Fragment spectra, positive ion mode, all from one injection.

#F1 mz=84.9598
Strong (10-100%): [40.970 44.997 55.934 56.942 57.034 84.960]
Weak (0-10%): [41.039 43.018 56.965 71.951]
Reads as inorganic or metal-containing ion.

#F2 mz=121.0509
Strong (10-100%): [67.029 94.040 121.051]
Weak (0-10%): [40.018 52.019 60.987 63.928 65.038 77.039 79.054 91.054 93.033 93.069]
Likely Purine, c1ncc2nc[nH]c2n1 (C5H4N4, [M+H]+).
Assigned peaks: 52.019 C3H2N+ (loss of C2H3N3) | 67.029 C3H3N2+ (loss of C2H2N2) | 94.040 C4H4N3+ (loss of HCN) | 121.051 C5H5N4+ precursor
Structure candidates for C5H4N4 [M+H]+, most likely first: 83% Purine, c1ncc2nc[nH]c2n1 | 17% none of these

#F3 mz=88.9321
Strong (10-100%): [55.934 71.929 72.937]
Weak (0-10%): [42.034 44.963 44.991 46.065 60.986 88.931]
Reads as inorganic or metal-containing ion.

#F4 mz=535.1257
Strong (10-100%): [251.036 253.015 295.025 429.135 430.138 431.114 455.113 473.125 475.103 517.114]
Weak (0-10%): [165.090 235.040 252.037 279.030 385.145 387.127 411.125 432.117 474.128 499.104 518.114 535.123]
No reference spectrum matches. No confident formula. Mass differences fit H2O to 517.114, C2H4O2 to 475.103.

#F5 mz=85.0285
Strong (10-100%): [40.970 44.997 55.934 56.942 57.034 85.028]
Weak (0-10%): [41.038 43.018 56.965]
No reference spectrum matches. No confident formula. Mass differences fit CO to 57.034. Low-mass fragments fit 57.034 C3H5O+, 43.018 C2H3O+, 41.038 C3H5+.

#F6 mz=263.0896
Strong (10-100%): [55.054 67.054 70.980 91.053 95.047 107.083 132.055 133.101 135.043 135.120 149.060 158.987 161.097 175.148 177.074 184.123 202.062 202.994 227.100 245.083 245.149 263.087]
Ion formula probably C12H16NaO5+.

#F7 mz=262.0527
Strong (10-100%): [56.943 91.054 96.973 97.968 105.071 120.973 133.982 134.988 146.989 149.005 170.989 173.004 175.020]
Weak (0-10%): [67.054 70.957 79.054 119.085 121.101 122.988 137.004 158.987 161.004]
Likely iron adduct ion: FeC12H16NO2+.

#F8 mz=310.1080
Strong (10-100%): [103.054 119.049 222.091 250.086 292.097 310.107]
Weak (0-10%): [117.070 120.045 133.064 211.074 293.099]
Tentatively O=C(O)CCc1nc(-c2ccc(O)cc2)c(-c2ccccc2)o1 (C18H15NO4, [M+H]+). Class: Azoles.
Assigned peaks: 103.054 C8H7+ | 119.049 C8H7O+ (loss of C10H9NO3) | 222.091 C15H12NO+ (loss of C3H4O3) | 250.086 C16H12NO2+ (loss of C2H4O2) | 292.097 C18H14NO3+ (loss of H2O) | 310.107 C18H16NO4+ precursor
Structure candidates for C18H15NO4 [M+H]+, most likely first: 54% O=C(O)CCc1nc(-c2ccc(O)cc2)c(-c2ccccc2)o1 | 11% O=C(O)CCc1nc(-c2ccccc2)c(-c2ccc(O)cc2)o1 | 35% none of these

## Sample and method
Species: Homo sapiens
Instrument: 6545 Q-TOF LC/MS
Dose: 50 uL injection
Data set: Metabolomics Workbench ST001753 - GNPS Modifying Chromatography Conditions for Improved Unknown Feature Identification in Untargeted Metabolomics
Keywords: GNPS
